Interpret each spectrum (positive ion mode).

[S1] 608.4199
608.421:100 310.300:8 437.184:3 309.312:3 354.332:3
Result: Tentative composition C31H64NO6P2+. This scan alone may not settle the call. Observed at 473 s.

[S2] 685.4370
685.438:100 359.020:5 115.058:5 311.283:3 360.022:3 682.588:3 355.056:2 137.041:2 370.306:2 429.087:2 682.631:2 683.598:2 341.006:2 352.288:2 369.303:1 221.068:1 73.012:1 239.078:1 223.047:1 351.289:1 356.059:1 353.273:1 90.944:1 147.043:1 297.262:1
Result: Tentative composition C42H63NaO4P+. Another ion of the same compound would help confirm this. Observed at 528 s.

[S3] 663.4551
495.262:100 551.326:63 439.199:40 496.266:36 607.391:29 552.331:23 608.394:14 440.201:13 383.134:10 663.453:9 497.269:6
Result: Losses from the precursor: C4H8 to 607.391. The ion is C42H64O4P+. This scan alone may not settle the call. Observed at 499 s.

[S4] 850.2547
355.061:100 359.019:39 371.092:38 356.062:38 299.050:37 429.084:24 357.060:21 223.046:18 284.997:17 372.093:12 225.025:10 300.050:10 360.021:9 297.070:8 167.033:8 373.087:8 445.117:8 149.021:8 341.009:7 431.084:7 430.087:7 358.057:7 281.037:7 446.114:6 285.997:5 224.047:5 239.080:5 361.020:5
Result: Tentative composition C42H44NO18+. Another ion of the same compound would help confirm this. Observed at 455 s.

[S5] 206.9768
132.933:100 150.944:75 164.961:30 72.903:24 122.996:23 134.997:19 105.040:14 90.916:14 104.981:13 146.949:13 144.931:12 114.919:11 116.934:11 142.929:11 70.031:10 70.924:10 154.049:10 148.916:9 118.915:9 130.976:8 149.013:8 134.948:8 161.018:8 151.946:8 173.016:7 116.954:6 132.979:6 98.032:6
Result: Reads as inorganic or metal-containing ion. Observed at 595 s.

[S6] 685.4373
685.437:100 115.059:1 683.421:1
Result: The ion is C42H63NaO4P+. Another ion of the same compound would help confirm this. Observed at 494 s.

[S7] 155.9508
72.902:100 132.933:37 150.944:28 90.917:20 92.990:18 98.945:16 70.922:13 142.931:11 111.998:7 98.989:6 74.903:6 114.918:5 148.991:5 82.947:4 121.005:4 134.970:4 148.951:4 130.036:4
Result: Reads as inorganic or metal-containing ion. Observed at 573 s.

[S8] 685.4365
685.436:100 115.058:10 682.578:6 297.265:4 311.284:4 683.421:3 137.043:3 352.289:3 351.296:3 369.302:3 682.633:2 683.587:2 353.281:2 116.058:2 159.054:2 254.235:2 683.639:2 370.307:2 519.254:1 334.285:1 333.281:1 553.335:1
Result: The ion is C42H63NaO4P+. Another ion of the same compound would help confirm this. Observed at 491 s.

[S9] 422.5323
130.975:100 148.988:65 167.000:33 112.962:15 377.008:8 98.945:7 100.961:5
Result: Reads as inorganic or metal-containing ion. Observed at 576 s.

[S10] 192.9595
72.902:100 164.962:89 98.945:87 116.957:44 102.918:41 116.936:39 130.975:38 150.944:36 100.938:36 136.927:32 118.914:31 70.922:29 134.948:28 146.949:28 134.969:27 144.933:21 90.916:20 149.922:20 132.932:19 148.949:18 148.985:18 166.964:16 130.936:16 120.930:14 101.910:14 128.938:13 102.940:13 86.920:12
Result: Reads as inorganic or metal-containing ion. Observed at 569 s.

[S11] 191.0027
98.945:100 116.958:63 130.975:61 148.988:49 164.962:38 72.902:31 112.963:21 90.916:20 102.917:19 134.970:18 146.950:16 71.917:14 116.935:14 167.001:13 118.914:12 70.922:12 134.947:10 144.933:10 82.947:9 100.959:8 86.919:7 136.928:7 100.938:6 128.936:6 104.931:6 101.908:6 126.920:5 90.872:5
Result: Reads as inorganic or metal-containing ion. Observed at 571 s.

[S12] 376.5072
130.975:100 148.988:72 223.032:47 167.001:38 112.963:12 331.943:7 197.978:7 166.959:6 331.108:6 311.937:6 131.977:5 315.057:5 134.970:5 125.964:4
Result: Reads as inorganic or metal-containing ion. This scan alone may not settle the call. Observed at 575 s.

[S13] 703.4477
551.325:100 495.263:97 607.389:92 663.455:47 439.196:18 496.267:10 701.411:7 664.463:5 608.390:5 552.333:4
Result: Fragments: 663.455 C42H64O4P+, 551.325 C32H49NaO4P+, 495.263 C28H41NaO4P+. Tentative composition C42H65NaO5P+. Observed at 507 s.

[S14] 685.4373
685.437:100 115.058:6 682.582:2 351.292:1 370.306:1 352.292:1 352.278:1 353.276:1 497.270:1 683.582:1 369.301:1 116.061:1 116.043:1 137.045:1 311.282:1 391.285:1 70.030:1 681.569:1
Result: The ion is C42H63NaO4P+. Another ion of the same compound would help confirm this. Observed at 437 s.

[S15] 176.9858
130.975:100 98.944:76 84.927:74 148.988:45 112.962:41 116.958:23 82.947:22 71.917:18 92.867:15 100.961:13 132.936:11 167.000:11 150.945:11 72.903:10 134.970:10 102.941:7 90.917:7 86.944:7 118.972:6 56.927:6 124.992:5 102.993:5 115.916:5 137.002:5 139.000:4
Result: Reads as inorganic or metal-containing ion. Observed at 572 s.

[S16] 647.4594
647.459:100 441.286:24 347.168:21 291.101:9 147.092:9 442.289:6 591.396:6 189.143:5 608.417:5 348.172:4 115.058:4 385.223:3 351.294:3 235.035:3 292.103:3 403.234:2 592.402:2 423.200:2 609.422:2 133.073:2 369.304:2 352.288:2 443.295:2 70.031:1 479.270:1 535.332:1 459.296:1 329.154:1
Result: Losses from the precursor: C4H8 to 591.396. Small ions: 147.092 C9H11N2+. Observed at 471 s.

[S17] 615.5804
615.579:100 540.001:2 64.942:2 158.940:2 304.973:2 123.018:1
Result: Tentative composition C38H76N2NaO2+. This scan alone may not settle the call. Observed at 532 s.

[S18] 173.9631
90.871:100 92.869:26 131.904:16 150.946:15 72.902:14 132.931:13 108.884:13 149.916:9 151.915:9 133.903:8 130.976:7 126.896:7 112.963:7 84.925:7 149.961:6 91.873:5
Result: Reads as inorganic or metal-containing ion. Observed at 566 s.

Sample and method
Sample origin: Staphylococcus sp.
MS platform: impact HD
Medium: TSB
Material: culture extract of skin isolate
Extract: SPE HLB, 100% MeOH elution
Setting: human skin isolate
Title: Human Skin Microbiome Isolates
Keywords: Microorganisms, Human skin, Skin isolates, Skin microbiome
